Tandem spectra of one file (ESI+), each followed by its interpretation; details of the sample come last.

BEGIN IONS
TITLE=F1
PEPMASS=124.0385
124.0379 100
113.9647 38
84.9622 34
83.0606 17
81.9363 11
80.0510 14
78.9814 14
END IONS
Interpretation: Ion formula C6H6NO2+; adduct and structure open. This scan alone may not settle the call. Observed at 105 s.

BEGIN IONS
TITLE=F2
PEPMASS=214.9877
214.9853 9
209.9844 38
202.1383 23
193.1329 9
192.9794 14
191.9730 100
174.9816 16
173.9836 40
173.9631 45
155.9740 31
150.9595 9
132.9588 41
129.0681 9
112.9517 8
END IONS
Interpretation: Reads as inorganic or metal-containing ion. This scan alone may not settle the call. Observed at 105 s.

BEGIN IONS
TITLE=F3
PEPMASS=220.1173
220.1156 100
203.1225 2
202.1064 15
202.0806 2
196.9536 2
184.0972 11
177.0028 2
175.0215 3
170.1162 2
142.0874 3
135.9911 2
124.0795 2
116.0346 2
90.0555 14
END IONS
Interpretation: [M+H]+ of C9H17NO5; best candidate, uncertain: pantothenic acid, CC(C)(CO)C(O)C(=O)NCCC(=O)O. Observed at 107 s.
Structure candidates for C9H17NO5 [M+H]+, most likely first: pantothenic acid, CC(C)(CO)C(O)C(=O)NCCC(=O)O, p=0.58; 3-[(2,4-dihydroxy-4-methylpentanoyl)amino]propanoic acid, CC(C)(O)CC(O)C(=O)NCCC(=O)O, p=0.04; none of these, p=0.38
Fragment ions: m/z 90.0555 C3H8NO2+; m/z 116.0346 C4H6NO3+; m/z 142.0874 C7H12NO2+ (C2H6O3 lost); m/z 184.0972 C9H14NO3+ (2 H2O lost); m/z 202.1064 C9H16NO4+ (H2O lost); m/z 220.1156 C9H18NO5+ (precursor)

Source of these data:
Organism: Mus musculus
Instrument: maXis
Preparation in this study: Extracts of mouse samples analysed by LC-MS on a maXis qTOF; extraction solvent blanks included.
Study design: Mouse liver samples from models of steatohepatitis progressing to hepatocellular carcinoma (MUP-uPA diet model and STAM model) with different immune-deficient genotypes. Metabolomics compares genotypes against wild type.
Run details: genotype: wild type; model: MUP-uPA
Project: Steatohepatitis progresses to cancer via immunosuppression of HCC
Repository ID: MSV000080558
